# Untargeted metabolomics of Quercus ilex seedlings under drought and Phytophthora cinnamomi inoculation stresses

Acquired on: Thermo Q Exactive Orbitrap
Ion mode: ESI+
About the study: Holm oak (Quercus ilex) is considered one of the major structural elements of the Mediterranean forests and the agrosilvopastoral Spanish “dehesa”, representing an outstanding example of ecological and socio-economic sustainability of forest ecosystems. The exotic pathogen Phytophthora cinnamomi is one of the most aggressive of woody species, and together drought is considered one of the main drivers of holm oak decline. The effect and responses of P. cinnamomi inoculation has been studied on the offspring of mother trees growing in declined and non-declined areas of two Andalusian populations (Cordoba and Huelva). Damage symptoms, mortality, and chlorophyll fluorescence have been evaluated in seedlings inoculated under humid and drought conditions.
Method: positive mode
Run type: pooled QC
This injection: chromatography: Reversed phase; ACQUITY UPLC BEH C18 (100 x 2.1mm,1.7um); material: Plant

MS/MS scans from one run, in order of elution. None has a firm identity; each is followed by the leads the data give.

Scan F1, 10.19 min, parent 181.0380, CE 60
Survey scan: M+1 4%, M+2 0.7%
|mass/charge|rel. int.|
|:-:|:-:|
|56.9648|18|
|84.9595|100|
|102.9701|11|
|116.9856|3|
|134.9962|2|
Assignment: Likely inorganic or metal-containing ion. Estimated probability 0.80.

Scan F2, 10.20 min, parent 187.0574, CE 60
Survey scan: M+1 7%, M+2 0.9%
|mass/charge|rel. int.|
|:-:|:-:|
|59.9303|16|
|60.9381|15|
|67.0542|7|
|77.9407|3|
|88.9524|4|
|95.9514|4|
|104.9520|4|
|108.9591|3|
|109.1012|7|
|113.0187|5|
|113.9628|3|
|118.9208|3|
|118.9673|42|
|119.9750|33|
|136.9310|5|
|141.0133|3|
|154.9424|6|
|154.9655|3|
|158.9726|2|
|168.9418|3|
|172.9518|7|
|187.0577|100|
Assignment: Likely inorganic or metal-containing ion. Estimated probability 0.80.

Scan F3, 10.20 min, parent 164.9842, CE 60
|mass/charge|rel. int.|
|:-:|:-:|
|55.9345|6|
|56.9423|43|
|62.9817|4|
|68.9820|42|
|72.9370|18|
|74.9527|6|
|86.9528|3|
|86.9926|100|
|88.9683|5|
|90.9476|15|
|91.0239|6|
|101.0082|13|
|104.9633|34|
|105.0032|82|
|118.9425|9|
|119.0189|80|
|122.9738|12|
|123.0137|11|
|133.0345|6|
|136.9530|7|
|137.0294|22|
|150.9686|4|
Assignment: Likely inorganic or metal-containing ion. Estimated probability 0.80. The spectrum may be mixed.

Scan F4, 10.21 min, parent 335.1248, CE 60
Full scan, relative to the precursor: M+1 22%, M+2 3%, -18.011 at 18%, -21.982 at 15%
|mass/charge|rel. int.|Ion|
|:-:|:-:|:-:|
|53.9582|7||
|56.9649|10||
|80.9371|8||
|81.0698|17|C6H9+|
|84.9597|18||
|91.0540|88|C7H7+|
|94.8628|8||
|317.8796|12||
|335.1253|100|C19H20NaO4+ precursor|
Assignment: [M+Na]+ of C19H20O4; probably Benzyl butyl phthalate, CCCCOC(=O)c1ccccc1C(=O)OCc1ccccc1 or a near isomer. This scan alone may not settle the call. Estimated probability 0.71.
Chance of each structure for C19H20O4 [M+Na]+: Benzyl butyl phthalate, CCCCOC(=O)c1ccccc1C(=O)OCc1ccccc1: 0.33; C=CCc1c2c(cc3c(=O)cc(C(=O)OCC)oc13)CCCC2: 0.03; something else: 0.64

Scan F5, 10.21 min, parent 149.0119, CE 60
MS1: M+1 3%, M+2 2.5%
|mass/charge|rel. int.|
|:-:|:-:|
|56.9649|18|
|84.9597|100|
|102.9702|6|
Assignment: Likely calcium adduct ion: CaC3H9O4+. Estimated probability 0.96.

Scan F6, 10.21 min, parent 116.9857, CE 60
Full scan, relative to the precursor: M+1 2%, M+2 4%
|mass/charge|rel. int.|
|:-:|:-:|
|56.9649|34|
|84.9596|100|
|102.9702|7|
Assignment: Likely inorganic or metal-containing ion. Estimated probability 0.80.

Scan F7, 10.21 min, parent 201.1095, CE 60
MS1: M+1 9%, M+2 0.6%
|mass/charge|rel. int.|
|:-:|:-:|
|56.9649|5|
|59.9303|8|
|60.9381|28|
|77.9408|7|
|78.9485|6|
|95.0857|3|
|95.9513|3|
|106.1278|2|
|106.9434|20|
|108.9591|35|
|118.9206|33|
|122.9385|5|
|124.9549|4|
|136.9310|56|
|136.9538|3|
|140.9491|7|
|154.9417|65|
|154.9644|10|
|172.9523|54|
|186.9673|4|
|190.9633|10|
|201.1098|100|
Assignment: Likely inorganic or metal-containing ion. Estimated probability 0.80.

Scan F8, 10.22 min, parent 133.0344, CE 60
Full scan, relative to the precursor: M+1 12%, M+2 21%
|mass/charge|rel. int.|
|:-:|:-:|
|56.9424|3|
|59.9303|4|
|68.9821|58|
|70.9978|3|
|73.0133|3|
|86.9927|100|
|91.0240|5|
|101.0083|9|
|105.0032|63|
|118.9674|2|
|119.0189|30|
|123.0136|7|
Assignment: Likely magnesium adduct ion: MgC3H9O4+. Estimated probability 0.97.

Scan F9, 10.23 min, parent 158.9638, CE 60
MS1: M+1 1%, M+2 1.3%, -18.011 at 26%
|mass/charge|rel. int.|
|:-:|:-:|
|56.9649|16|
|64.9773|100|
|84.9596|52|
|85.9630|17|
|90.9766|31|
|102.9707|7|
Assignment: Likely inorganic or metal-containing ion. Estimated probability 0.80.

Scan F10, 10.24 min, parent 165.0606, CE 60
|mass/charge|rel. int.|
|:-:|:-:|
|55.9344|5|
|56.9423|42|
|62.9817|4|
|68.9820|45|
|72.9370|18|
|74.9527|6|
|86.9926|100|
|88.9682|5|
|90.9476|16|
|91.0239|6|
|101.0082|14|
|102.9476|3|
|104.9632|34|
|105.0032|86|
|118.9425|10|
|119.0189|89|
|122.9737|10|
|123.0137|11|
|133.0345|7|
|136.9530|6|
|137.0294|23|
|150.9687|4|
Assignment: Likely magnesium adduct ion: MgC4H13O5+. Estimated probability 0.82. The spectrum may be mixed.

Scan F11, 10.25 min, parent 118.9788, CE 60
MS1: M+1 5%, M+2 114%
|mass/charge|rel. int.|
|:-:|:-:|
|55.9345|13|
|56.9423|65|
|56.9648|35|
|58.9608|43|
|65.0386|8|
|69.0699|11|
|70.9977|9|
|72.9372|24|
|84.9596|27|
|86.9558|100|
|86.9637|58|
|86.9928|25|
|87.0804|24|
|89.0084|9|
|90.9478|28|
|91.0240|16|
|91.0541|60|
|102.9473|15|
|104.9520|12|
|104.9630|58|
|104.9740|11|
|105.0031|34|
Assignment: Likely inorganic or metal-containing ion. Estimated probability 0.80.

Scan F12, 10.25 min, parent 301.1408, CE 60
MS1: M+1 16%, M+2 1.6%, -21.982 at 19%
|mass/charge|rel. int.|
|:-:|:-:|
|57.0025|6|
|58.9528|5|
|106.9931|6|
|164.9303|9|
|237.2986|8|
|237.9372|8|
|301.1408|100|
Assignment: Composition C16H22NaO4+; not identified further. Another ion of the same compound would help confirm this.

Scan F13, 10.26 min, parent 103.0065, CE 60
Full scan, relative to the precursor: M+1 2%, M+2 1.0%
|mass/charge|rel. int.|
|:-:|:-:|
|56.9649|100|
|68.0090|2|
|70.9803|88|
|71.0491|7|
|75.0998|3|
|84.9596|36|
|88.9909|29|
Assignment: Likely calcium adduct ion: CaC2H7O2+. Estimated probability 0.87.

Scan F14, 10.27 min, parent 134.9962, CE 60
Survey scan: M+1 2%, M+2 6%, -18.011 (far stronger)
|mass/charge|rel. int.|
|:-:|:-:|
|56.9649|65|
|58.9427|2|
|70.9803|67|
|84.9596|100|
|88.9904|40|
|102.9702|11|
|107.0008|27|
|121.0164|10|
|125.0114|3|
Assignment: Likely calcium adduct ion: CaC2H7O4+. Estimated probability 0.78.

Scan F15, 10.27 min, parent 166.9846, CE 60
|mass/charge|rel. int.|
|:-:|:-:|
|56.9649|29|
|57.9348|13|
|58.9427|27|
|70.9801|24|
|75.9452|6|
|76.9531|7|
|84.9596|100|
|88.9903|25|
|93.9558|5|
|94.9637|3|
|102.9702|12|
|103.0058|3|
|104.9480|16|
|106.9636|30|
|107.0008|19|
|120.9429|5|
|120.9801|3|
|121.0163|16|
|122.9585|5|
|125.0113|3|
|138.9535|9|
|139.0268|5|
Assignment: Likely inorganic or metal-containing ion. Estimated probability 0.80. The spectrum may be mixed.
